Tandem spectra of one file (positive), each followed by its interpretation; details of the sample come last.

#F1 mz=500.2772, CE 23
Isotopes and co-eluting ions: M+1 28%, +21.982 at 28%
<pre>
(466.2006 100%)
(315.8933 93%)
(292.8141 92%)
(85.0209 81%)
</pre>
Best ion formula, uncertain: C25H43NO7P+. A better scan would help confirm this. RT 3.2 min.

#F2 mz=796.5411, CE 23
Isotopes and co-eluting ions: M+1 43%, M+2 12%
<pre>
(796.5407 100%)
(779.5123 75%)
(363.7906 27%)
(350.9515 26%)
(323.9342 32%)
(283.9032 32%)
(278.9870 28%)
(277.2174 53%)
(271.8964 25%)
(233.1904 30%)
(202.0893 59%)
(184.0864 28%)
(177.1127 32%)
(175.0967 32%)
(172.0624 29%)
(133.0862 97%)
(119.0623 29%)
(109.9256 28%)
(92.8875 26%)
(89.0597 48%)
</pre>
Best ion formula, uncertain: C40H78NO14+. A better scan would help confirm this. RT 3.3 min.

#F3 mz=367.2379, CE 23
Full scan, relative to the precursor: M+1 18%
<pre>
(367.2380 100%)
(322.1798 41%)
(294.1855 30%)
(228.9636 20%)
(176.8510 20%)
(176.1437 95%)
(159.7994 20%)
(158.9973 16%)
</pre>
Likely 2-Benzyl-2-dimethylamino-1-(4-morpholinophenyl)-1-butanone, CCC(Cc1ccccc1)(C(=O)c1ccc(N2CCOCC2)cc1)N(C)C (C23H30N2O2, [M+H]+). Likely class: Oxazinanes. RT 3.3 min.
Annotated peaks: 176.1437 C12H18N+; 294.1855 C20H24NO+; 322.1798 C21H24NO2+; 367.2380 C23H31N2O2+ precursor
Structure candidates for C23H30N2O2 [M+H]+, most likely first: 2-Benzyl-2-dimethylamino-1-(4-morpholinophenyl)-1-butanone, CCC(Cc1ccccc1)(C(=O)c1ccc(N2CCOCC2)cc1)N(C)C: 83%; Cc1ccc(CC(C)(C(=O)c2ccc(N3CCOCC3)cc2)N(C)C)cc1: 3%; something else: 14%

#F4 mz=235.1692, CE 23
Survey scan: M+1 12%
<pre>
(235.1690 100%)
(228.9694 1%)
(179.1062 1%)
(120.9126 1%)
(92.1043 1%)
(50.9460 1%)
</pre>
Best ion formula, uncertain: C15H23O2+. RT 3.1 min.

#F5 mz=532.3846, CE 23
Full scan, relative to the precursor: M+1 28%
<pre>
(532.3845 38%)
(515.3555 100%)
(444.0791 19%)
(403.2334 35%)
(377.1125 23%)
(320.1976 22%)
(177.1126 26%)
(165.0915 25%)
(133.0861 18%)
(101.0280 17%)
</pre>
Composition C28H54NO8+; not identified further. A better scan would help confirm this. RT 3.3 min.

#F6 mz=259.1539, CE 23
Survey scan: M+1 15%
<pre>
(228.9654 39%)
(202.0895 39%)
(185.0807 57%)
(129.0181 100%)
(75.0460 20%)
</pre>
Ion C13H23O5+, likely [M+H]+ of C13H22O5; structure open. A better scan would help confirm this. RT 3.3 min.
Annotated peaks: 129.0181 C5H5O4+; 185.0807 C9H13O4+
Structure candidates for C13H22O5 [M+H]+, most likely first: dibutyl 3-oxopentanedioate, CCCCOC(=O)CC(=O)CC(=O)OCCCC: 7%; dibutyl 2-acetylpropanedioate, CCCCOC(=O)C(C(C)=O)C(=O)OCCCC: 4%; something else: 89%

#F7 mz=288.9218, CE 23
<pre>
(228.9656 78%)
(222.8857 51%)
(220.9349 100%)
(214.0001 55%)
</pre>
Likely inorganic or metal-containing ion. RT 3.2 min.

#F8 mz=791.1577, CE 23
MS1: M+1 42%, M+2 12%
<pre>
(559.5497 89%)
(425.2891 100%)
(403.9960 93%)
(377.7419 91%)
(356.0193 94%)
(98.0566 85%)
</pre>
Best ion formula, uncertain: C40H32NaO16+. Another ion of the same compound would help confirm this. Much of the strong signal is not assigned to this ion. RT 3.2 min.

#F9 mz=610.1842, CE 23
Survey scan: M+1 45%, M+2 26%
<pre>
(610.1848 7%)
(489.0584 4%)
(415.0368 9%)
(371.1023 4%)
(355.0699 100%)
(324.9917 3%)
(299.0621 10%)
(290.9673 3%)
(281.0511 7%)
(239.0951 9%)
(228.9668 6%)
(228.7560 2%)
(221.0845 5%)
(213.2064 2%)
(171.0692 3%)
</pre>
Likely siloxane background ion. RT 3.2 min.

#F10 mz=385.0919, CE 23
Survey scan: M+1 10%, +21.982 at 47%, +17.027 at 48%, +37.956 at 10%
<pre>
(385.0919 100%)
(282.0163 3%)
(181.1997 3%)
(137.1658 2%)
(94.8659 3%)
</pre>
Best ion formula, uncertain: C20H17O8+. A better scan would help confirm this. RT 3.3 min.

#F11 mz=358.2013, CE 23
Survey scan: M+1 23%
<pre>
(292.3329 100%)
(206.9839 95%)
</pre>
Best ion formula, uncertain: C21H28NO4+. A better scan would help confirm this. RT 3.3 min.

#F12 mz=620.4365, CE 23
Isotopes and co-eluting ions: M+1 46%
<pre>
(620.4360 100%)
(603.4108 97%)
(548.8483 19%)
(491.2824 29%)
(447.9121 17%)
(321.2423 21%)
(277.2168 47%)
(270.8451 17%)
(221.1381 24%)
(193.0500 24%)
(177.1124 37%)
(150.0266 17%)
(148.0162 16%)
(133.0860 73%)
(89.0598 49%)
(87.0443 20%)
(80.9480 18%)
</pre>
Tentatively Igepal CA, CC(C)(C)CC(C)(C)c1ccc(OCCOCCOCCOCCOCCOCCOCCOCCOCCO)cc1 (C32H58O10, [M+NH4]+). Likely class: Benzene and substituted derivatives. RT 3.1 min.
Annotated peaks: 87.0443 C4H7O2+; 89.0598 C4H9O2+; 133.0860 C6H13O3+; 177.1124 C8H17O4+; 193.0500 C10H9O4+; 221.1381 C10H21O5+; 277.2168 C18H29O2+; 321.2423 C20H33O3+; 603.4108 C32H59O10+; 620.4360 C32H62NO10+ precursor
Structure candidates for C32H58O10 [M+NH4]+, most likely first: Igepal CA, CC(C)(C)CC(C)(C)c1ccc(OCCOCCOCCOCCOCCOCCOCCOCCOCCO)cc1: 66%; CCCCCCCCc1ccc(OCCOCCOCCOCCOCCOCCOCCOCCOCCO)cc1: 6%; something else: 28%

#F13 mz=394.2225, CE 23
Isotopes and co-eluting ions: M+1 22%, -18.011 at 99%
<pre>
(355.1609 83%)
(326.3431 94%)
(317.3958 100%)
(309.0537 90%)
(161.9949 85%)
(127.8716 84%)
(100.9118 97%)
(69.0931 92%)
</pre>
Best ion formula, uncertain: C21H32NO6+. Another ion of the same compound would help confirm this. Much of the strong signal is not assigned to this ion. RT 3.2 min.

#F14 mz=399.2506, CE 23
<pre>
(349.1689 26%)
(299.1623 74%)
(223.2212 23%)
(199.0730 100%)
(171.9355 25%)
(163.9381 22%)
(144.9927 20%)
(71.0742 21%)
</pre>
Tentatively Tri(butoxyethyl)phosphate, CCCCOCCOP(=O)(OCCOCCCC)OCCOCCCC (C18H39O7P, [M+H]+). Likely class: Organic phosphoric acids and derivatives. The spectrum may be mixed. RT 3.2 min.
Annotated peaks: 199.0730 C6H16O5P+; 299.1623 C12H28O6P+
Structure candidates for C18H39O7P [M+H]+, most likely first: Tri(butoxyethyl)phosphate, CCCCOCCOP(=O)(OCCOCCCC)OCCOCCCC: 80%; tris[1-(2-methylpropoxy)ethyl] phosphate, CC(C)COC(C)OP(=O)(OC(C)OCC(C)C)OC(C)OCC(C)C: 6%; something else: 14%

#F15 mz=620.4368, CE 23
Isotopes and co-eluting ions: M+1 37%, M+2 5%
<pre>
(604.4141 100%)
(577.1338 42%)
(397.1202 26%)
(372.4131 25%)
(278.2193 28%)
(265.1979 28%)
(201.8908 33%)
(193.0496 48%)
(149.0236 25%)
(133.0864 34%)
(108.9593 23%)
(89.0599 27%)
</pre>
Composition C32H62NO10+; not identified further. A better scan would help confirm this. RT 3.2 min.

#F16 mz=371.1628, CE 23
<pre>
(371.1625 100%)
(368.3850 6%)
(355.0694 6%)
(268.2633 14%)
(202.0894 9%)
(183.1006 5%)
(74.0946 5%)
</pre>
Likely siloxane background ion. A better scan would help confirm this. The spectrum may be mixed. RT 3.2 min.

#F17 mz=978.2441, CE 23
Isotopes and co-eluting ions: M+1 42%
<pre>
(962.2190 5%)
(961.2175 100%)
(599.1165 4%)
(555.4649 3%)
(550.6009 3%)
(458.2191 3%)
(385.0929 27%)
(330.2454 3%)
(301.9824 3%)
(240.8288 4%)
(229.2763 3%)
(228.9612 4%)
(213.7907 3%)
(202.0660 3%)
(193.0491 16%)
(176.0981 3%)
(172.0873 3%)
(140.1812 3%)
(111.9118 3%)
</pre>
Likely O=C1OCCOC(=O)c2ccc(cc2)C(=O)OCCOC(=O)c2ccc(cc2)C(=O)OCCOC(=O)c2ccc(cc2)C(=O)OCCOC(=O)c2ccc(cc2)C(=O)OCCOC(=O)c2ccc1cc2 (C50H40O20, [M+NH4]+). RT 3.2 min.
Annotated peaks: 193.0491 C10H9O4+; 385.0929 C20H17O8+; 599.1165 C32H23O12+; 961.2175 C50H41O20+
Structure candidates for C50H40O20 [M+NH4]+, most likely first: O=C1OCCOC(=O)c2ccc(cc2)C(=O)OCCOC(=O)c2ccc(cc2)C(=O)OCCOC(=O)c2ccc(cc2)C(=O)OCCOC(=O)c2ccc(cc2)C(=O)OCCOC(=O)c2ccc1cc2: 78%; something else: 22%

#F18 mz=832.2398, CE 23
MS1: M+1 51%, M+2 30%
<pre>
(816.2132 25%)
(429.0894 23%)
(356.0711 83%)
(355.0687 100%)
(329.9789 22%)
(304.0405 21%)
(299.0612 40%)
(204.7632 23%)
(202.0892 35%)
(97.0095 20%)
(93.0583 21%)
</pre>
Likely siloxane background ion. A better scan would help confirm this. RT 3.2 min.

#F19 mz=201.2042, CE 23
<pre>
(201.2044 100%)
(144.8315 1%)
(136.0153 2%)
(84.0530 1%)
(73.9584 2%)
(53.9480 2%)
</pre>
Best ion formula, uncertain: C12H26NO+. The selected precursor is its M+1 isotope peak. RT 3.3 min.

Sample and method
Organism: Homo sapiens
MS platform: Thermo Orbitrap Exploris 240
Sample: time: 24 hours post infection; treatment: HCMV infection (TB40/E-GFP); strain: HFF-hTERT fibroblasts; material: cultured fibroblast cells; sample source: Primary human fibroblast cells (HFF)
Data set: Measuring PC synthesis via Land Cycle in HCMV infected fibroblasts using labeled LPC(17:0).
